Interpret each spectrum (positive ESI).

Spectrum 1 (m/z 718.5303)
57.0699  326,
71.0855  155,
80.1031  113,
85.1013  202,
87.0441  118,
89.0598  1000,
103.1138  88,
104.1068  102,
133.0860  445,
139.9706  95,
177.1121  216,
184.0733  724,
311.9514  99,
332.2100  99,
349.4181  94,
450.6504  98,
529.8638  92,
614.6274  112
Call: Low-mass fragments fit 133.0860 C6H13O3+, 104.1068 C5H14NO+, 89.0598 C4H9O2+, 87.0441 C4H7O2+, 85.1013 C6H13+, 71.0855 C5H11+, 57.0699 C4H9+.

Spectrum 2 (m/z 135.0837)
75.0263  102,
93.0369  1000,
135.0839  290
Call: Composition C6H15OS+; not identified further. Confidence 1.00.
Peaks: 75.0263: C3H7S+; 93.0369: C3H9OS+; 135.0839: C6H15OS+ (precursor)

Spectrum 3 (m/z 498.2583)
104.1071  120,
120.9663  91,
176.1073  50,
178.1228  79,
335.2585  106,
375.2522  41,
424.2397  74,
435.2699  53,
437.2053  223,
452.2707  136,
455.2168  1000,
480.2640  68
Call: Tentatively the lipid LPE 18:3 (C23H42NO7P, [M+Na]+). Confidence 0.59.
Peaks: 104.1071: C5H14NO+; 176.1073: C11H14NO+; 178.1228: C11H16NO+; 335.2585: C21H35O3+; 437.2053: C21H35NaO6P+; 455.2168: C21H37NaO7P+

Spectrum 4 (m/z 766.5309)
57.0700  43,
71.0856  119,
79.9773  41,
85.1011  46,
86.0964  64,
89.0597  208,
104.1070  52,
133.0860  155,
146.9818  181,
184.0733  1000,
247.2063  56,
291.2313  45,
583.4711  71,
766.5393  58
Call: Low-mass fragments fit 133.0860 C6H13O3+, 104.1070 C5H14NO+, 89.0597 C4H9O2+, 86.0964 C5H12N+, 71.0856 C5H11+.

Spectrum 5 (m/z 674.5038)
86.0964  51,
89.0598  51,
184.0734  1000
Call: Low-mass fragments fit 89.0598 C4H9O2+, 86.0964 C5H12N+.

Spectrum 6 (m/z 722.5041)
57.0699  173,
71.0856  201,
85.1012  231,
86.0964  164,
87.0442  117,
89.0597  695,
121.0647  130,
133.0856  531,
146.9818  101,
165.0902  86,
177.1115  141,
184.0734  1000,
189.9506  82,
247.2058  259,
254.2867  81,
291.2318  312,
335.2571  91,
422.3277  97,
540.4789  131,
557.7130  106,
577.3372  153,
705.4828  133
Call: Low-mass fragments fit 133.0856 C6H13O3+, 121.0647 C8H9O+, 89.0597 C4H9O2+, 87.0442 C4H7O2+, 86.0964 C5H12N+, 85.1012 C6H13+, 71.0856 C5H11+, 57.0699 C4H9+.

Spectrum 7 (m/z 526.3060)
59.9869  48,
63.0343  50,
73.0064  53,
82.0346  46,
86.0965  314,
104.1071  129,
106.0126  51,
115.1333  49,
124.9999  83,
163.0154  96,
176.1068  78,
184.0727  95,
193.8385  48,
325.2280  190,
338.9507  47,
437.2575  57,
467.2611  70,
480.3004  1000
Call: Precursor loses CH2O2 to 480.3004. Low-mass fragments fit 104.1071 C5H14NO+, 86.0965 C5H12N+.

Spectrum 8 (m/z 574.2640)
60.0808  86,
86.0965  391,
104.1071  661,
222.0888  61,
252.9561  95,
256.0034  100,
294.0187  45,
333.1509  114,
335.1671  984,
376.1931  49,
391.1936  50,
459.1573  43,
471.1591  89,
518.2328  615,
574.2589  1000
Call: Low-mass fragments fit 104.1071 C5H14NO+, 86.0965 C5H12N+, 60.0808 C3H10N+.

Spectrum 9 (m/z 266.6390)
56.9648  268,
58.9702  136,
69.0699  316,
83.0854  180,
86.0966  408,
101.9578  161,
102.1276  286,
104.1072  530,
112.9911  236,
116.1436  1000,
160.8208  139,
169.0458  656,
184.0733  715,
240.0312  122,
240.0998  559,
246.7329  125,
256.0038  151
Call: Unassigned.

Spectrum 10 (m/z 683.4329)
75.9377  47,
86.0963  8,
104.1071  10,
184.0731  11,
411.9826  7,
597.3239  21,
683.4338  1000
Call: Low-mass fragments fit 104.1071 C5H14NO+, 86.0963 C5H12N+.

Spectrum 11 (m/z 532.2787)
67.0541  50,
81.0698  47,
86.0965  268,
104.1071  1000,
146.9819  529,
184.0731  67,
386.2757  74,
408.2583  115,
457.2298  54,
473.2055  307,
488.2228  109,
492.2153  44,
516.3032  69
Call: Precursor loses C3H9N to 473.2055. Low-mass fragments fit 104.1071 C5H14NO+, 86.0965 C5H12N+, 67.0541 C5H7+.

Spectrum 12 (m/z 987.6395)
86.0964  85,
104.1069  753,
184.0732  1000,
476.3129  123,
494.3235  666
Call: Tentative composition C48H97N2O14P2+. Class: Glycerophospholipids. Confidence 0.88.
Peaks: 86.0964: C5H12N+; 104.1069: C5H14NO+; 184.0732: C5H15NO4P+; 476.3129: C24H47NO6P+; 494.3235: C24H49NO7P+

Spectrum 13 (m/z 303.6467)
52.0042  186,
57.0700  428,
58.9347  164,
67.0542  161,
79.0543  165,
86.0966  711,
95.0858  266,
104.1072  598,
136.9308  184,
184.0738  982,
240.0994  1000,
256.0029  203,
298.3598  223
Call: Low-mass fragments fit 95.0858 C7H11+, 86.0966 C5H12N+, 79.0543 C6H7+, 67.0542 C5H7+, 57.0700 C4H9+.

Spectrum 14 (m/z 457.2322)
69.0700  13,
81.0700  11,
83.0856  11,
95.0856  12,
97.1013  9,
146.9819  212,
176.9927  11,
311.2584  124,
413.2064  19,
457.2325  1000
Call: Formula candidates: C21H39NaO7P+ (score 0.83, explains 100%). If right, neutral C21H39O7P, [M+Na]+. Assuming C21H39NaO7P+: peaks explained: 413.2064 C19H35NaO6P+, 311.2584 C19H35O3+, 176.9927 C3H7NaO5P+, 146.9819 C2H5NaO4P+, 97.1013 C7H13+, 95.0856 C7H11+, 83.0856 C6H11+, 81.0700 C6H9+, 69.0700 C5H9+.

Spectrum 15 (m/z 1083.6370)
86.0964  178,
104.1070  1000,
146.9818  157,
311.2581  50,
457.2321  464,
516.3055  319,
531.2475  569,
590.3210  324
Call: Low-mass fragments fit 104.1070 C5H14NO+, 86.0964 C5H12N+.
